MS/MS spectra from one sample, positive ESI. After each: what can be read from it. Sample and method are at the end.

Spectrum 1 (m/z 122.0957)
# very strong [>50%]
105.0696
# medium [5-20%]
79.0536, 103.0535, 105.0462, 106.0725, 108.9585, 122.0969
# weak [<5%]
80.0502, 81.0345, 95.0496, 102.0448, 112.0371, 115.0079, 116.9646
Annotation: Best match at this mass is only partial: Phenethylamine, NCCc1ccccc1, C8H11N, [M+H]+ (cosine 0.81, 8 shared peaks). Tentative formulas, best first: C8H12N+, score 0.83. If C8H12N+: main product ions: 105.0696 C8H9+, 79.0536 C6H7+. Precursor loses NH3 to 105.0696. Eluted at 1.1 min.

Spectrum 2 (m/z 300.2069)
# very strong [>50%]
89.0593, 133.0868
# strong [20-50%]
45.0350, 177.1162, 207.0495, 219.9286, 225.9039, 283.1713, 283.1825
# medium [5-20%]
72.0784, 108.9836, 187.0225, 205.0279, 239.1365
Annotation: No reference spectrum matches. No formula scored well. Small ions: 89.0593 C4H9O2+. Eluted at 2.2 min.

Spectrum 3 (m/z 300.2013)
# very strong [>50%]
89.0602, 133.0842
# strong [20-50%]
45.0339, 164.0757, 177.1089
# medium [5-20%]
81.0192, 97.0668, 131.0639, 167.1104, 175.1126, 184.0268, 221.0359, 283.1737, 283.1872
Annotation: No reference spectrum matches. No formula scored well. Small ions: 89.0602 C4H9O2+, 45.0339 C2H5O+. Eluted at 2.3 min.

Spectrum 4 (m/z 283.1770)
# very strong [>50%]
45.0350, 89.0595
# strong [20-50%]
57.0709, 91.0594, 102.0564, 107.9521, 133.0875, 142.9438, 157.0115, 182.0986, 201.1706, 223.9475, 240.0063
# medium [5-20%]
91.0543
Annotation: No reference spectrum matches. No formula scored well. Small ions: 91.0543 C7H7+, 89.0595 C4H9O2+. Eluted at 2.4 min.

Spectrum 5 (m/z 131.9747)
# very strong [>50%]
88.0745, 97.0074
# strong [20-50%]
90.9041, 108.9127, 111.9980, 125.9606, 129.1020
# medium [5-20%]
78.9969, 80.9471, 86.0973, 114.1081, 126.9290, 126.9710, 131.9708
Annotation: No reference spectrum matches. No formula scored well. Eluted at 3.9 min.

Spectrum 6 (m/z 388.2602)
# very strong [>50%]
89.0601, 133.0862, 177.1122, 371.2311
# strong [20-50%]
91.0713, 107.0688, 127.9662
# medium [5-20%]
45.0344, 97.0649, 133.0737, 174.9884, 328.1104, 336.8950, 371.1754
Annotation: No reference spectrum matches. No formula scored well. Small ions: 133.0862 C6H13O3+, 97.0649 C6H9O+, 89.0601 C4H9O2+, 45.0344 C2H5O+. Eluted at 5.6 min.

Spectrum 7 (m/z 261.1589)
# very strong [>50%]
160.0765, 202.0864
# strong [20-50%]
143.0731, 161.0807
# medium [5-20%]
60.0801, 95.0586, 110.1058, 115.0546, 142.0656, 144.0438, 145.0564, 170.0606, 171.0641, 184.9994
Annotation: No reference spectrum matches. Tentative formulas, best first: C15H21N2O2+, score 0.58. The first would be C15H20N2O2 as [M+H]+. If C15H21N2O2+: peaks explained: 202.0864 C12H12NO2+, 160.0765 C10H10NO+, 144.0438 C9H6NO+, 142.0656 C10H8N+, 115.0546 C9H7+, 60.0801 C3H10N+. Precursor loses C3H9N to 202.0864. Eluted at 5.7 min.

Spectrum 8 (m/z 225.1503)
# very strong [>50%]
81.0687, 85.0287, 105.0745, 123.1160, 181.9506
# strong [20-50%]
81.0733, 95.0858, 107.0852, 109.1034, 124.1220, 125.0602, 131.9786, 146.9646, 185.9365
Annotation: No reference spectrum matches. No formula scored well. Small ions: 125.0602 C7H9O2+, 95.0858 C7H11+, 85.0287 C4H5O2+. Eluted at 5.8 min.

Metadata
Species: Dictyotales
Instrument: UHPLC-ESI-MS qTof
Preparation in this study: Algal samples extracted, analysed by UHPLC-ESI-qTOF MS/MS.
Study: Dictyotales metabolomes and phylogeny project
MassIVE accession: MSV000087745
